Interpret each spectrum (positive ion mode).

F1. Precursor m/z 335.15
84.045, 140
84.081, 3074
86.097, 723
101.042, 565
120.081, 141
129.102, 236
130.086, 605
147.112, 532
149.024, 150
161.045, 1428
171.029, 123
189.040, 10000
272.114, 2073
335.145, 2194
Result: Fragments with one fitting formula: 86.097 C5H12N+, 84.081 C5H10N+. Commonly read as 84.081 (lysine or pipecolate immonium), though other structures fit. No confident formula. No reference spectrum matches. tR 172 s.

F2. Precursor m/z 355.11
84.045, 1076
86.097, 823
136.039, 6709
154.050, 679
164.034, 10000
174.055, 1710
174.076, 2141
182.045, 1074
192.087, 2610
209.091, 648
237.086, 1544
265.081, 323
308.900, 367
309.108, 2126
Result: Fragments with one fitting formula: 86.097 C5H12N+, 84.045 C4H6NO+. No confident formula. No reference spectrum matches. tR 175 s.

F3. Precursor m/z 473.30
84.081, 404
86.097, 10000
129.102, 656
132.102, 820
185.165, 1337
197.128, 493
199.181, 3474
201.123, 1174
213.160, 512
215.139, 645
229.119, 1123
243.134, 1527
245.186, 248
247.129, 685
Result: Fragments with one fitting formula: 132.102 C6H14NO2+, 86.097 C5H12N+. Commonly read as 86.097 (leucine or isoleucine immonium), though other structures fit. No confident formula. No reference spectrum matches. tR 179 s.

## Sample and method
Organism: Streptomyces albus
Acquired on: Q Exactive
Study design: Streptomyces albus J1074 was grown on ISP2 agar for 6 days and extracted with butanol and methanol. An uninoculated ISP2 agar extract serves as the medium blank for metabolite profiling.
Preparation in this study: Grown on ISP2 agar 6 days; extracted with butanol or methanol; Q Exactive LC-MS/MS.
Strain: J1074
Time: 6 days
Extract: methanol
Medium: ISP2 agar
Data set: Streptomyces albus J1074
